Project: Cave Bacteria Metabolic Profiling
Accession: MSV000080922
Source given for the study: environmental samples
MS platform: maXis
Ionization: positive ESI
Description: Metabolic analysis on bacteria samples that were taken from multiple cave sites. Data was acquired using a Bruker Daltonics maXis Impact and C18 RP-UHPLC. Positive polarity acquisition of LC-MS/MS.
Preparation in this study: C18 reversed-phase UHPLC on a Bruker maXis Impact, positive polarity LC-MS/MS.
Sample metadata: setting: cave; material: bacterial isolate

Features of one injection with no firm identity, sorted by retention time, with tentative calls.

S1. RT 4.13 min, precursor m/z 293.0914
1) [104.050,16] (C7H6N+)
2) [120.044,19] (C7H6NO+)
3) [128.049,15] (C9H6N+)
4) [132.044,54] (C8H6NO+)
5) [133.049,11]
6) [144.044,45] (C9H6NO+)
7) [146.060,30] (C9H8NO+)
8) [148.039,10] (C8H6NO2+)
9) [160.064,26]
10) [161.070,11] (C9H9N2O+)
11) [162.054,61] (C9H8NO2+)
12) [174.055,14] (C10H8NO2+)
13) [190.050,13] (C10H8NO3+)
14) [200.033,10] (C11H6NO3+ (C6H7N lost))
15) [223.086,13] (C14H11N2O+ (C3H2O2 lost))
16) [233.071,48] (C15H9N2O+ (C2H4O2 lost))
17) [234.074,13]
18) [247.086,37] (C16H11N2O+ (CH2O2 lost))
19) [251.081,24] (C15H11N2O2+ (C2H2O lost))
20) [274.096,27]
21) [275.080,20] (C17H11N2O2+ (H2O lost))
22) [293.091,100] (precursor)
ID: C17H13N2O3+; most likely C17H12N2O3 as [M+H]+. No structure assigned. Estimated probability 0.88.
Ranked candidates: O=C1CC2(O)c3ccccc3N3C(=O)c4ccccc4N1C32 as [M+H]+: 18%; 2-[(2,5-dioxo-1-phenylpyrrolidin-3-yl)amino]benzoic acid, O=C(O)c1ccccc1NC1CC(=O)N(c2ccccc2)C1=O as [M+H-H2O]+: 7%; 3-(1,2-benzoxazol-3-yl)-1-phenylpyrrolidine-2,5-dione, O=C1CC(c2noc3ccccc23)C(=O)N1c1ccccc1 as [M+H]+: 4%; not listed: 71%

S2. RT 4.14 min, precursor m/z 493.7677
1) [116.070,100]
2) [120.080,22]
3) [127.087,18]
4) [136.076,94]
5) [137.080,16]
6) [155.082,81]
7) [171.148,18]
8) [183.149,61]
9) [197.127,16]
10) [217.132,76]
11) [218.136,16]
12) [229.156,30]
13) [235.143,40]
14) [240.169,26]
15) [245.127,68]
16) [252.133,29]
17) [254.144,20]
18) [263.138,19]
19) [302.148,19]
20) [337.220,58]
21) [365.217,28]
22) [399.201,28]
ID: By mass alone: 116.070 C5H10NO2+. Formula: undetermined. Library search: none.

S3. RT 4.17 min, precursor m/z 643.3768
1) [120.080,17] (C8H10N+)
2) [127.087,22] (C6H11N2O+)
3) [155.081,69] (C7H11N2O2+)
4) [183.149,100] (C10H19N2O+)
5) [184.151,12]
6) [211.143,74]
7) [217.132,24]
8) [218.136,11]
9) [229.153,41] (C11H21N2O3+)
10) [244.131,14]
11) [245.118,18]
12) [245.185,19] (C12H25N2O3+)
13) [284.135,23] (C11H18N5O4+)
14) [302.148,12]
15) [342.238,100]
16) [343.241,17]
17) [360.191,13]
18) [371.204,13]
19) [399.199,15]
20) [489.303,16]
21) [532.231,17]
22) [643.378,22] (precursor)
ID: Tentatively CCC(C)C(NC(=O)C1CCCN1C(=O)C(Cc1ccccc1)NC(=O)C1CCCN1C(=O)CN)C(=O)NC(CC(C)C)C(=O)O or a related isomer (C33H50N6O7, [M+H]+). Estimated probability 0.50.
Ranked candidates for C33H50N6O7 [M+H]+: CCC(C)C(NC(=O)C(NC(=O)C1CCCN1C(=O)C(Cc1ccccc1)NC(=O)C1CCCN1C(=O)CN)C(C)CC)C(=O)O: 9%; CCC(C)C(NC(=O)C1CCCN1C(=O)C(Cc1ccccc1)NC(=O)C1CCCN1C(=O)CN)C(=O)NC(CC(C)C)C(=O)O: 3%; not listed: 88%

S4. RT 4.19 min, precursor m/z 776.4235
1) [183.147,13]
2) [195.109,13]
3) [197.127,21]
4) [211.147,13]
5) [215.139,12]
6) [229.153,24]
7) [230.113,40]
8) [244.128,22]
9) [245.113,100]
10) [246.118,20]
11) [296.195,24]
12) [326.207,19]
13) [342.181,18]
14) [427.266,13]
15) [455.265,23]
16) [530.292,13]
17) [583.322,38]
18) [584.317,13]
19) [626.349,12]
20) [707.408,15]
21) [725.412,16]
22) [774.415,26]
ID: Formula: undetermined. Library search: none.

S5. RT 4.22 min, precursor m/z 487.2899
1) [86.096,28] (C5H12N+)
2) [110.069,44] (C5H8N3+)
3) [132.078,43] (C4H10N3O2+)
4) [169.133,45] (C9H17N2O+)
5) [188.143,100] (C13H18N+)
6) [197.128,51] (C10H17N2O2+)
7) [198.123,36] (C9H16N3O2+)
8) [211.143,28] (C11H19N2O2+)
9) [215.137,87] (C10H19N2O3+)
10) [217.171,38] (C14H21N2+)
11) [226.116,39] (C10H16N3O3+)
12) [229.151,94]
13) [245.164,67]
14) [246.169,29]
15) [259.122,31] (C18H15N2+)
16) [263.140,36]
17) [264.141,29] (C18H18NO+)
18) [273.158,77]
19) [311.204,33] (C21H27O2+)
20) [339.201,32] (C16H27N4O4+)
21) [356.169,40]
22) [374.206,58] (C20H28N3O4+)
ID: C26H39N4O5+; most likely C26H38N4O5 as [M+H]+. No structure assigned. This scan alone may not settle the call. Estimated probability 0.73.

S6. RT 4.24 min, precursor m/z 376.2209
1) [91.054,11] (C7H7+)
2) [106.066,25] (C7H8N+)
3) [110.073,9]
4) [116.072,8] (C5H10NO2+)
5) [118.064,24] (C8H8N+)
6) [120.079,7] (C8H10N+)
7) [129.103,7] (C6H13N2O+)
8) [132.079,12] (C9H10N+)
9) [146.094,6]
10) [153.064,8]
11) [166.065,7] (C12H8N+)
12) [174.128,100] (C12H16N+)
13) [179.125,9]
14) [183.151,8] (C10H19N2O+)
15) [210.105,7]
16) [217.132,39] (C13H17N2O+)
17) [218.139,10] (C10H20NO4+)
18) [231.149,31] (C14H19N2O+)
19) [243.168,7] (C12H23N2O3+)
20) [263.139,29] (C14H19N2O3+)
21) [330.173,6] (C19H24NO4+ (CH6N2 lost))
22) [376.219,7] (precursor)
ID: Ion formula probably C20H30N3O4+. This scan alone may not settle the call. Estimated probability 0.84.

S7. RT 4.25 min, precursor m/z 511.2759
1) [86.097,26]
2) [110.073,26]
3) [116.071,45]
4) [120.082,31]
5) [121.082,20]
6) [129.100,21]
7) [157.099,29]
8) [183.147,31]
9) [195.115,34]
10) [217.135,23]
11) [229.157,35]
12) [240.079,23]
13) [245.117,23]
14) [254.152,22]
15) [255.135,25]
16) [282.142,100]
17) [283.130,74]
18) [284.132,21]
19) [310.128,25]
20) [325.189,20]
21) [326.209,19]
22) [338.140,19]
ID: By mass alone: 116.071 C5H10NO2+, 86.097 C5H12N+. Possible markers: 86.097 (leucine or isoleucine immonium). Formula: undetermined. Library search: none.

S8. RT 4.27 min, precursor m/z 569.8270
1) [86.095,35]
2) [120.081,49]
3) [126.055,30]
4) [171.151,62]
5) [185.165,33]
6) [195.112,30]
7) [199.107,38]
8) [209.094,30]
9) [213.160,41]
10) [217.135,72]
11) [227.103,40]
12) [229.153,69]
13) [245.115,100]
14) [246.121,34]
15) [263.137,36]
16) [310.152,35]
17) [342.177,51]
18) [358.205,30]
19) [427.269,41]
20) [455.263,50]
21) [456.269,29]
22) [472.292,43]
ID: By mass alone: 86.095 C5H12N+. Possible markers: 86.095 (leucine or isoleucine immonium). Formula: undetermined. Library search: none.

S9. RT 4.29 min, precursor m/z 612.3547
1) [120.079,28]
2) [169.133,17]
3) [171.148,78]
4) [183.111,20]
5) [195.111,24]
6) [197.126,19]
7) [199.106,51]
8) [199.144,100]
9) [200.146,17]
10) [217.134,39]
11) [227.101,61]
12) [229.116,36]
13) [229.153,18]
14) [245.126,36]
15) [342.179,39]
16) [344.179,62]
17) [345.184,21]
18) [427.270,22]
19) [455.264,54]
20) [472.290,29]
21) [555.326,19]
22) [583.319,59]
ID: Formula: undetermined. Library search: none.

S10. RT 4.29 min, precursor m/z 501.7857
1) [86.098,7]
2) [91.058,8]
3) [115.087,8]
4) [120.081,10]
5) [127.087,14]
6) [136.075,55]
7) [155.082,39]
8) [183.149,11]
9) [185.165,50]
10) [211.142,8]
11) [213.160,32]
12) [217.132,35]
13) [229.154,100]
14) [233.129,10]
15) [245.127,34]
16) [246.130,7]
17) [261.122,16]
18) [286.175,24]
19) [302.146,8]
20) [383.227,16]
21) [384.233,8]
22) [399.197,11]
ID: By mass alone: 115.087 C5H11N2O+, 86.098 C5H12N+. Formula: undetermined. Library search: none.

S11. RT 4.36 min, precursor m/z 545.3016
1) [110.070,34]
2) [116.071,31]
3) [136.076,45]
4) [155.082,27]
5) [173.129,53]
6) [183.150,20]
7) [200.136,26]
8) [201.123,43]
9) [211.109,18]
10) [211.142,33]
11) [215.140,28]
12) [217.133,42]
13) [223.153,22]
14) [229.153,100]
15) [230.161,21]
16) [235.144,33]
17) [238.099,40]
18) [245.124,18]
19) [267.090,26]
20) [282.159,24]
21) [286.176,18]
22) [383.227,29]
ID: By mass alone: 116.071 C5H10NO2+. Formula: undetermined. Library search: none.

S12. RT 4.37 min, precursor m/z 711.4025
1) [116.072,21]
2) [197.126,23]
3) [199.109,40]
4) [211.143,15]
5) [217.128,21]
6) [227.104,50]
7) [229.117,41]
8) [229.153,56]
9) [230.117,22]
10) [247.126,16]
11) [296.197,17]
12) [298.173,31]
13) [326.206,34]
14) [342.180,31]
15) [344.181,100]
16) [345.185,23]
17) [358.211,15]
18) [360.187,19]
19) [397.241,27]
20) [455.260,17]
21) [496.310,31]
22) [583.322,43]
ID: By mass alone: 116.072 C5H10NO2+. Formula: undetermined. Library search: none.

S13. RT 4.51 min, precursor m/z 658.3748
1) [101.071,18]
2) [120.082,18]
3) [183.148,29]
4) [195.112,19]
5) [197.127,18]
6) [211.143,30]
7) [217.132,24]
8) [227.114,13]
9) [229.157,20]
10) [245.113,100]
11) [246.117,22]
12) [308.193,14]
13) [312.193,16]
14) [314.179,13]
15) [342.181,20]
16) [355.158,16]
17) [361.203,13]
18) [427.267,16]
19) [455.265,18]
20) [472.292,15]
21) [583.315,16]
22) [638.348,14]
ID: By mass alone: 101.071 C4H9N2O+. Formula: undetermined. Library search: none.

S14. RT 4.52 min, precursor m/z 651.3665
1) [120.083,11] (C8H10N+)
2) [136.075,14]
3) [147.078,29] (C5H11N2O3+)
4) [148.074,10]
5) [169.138,8]
6) [175.086,8] (C10H11N2O+)
7) [179.115,7]
8) [183.147,7]
9) [195.109,8] (C5H15N4O4+)
10) [211.145,8] (C11H19N2O2+)
11) [215.141,20]
12) [226.119,9] (C10H16N3O3+)
13) [227.100,11]
14) [229.154,18] (C11H21N2O3+)
15) [230.113,10] (C9H16N3O4+)
16) [244.128,100]
17) [245.129,23]
18) [261.126,11]
19) [309.180,30]
20) [326.206,8]
21) [422.196,7] (C20H28N3O7+)
22) [511.207,7]
ID: C31H51N6O9+; most likely C31H50N6O9 as [M+H]+. No structure assigned. This scan alone may not settle the call. Estimated probability 0.79.

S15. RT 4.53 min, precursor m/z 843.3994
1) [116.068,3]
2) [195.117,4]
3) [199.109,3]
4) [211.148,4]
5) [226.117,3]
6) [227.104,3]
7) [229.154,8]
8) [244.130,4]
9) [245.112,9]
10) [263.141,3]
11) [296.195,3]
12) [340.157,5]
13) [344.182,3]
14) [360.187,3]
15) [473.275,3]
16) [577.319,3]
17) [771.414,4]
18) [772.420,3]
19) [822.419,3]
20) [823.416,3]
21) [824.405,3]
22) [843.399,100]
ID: C41H56N8NaO10+; most likely C41H56N8O10 as [M+Na]+. No structure assigned. Another ion of the same compound would help confirm this. Estimated probability 0.74.
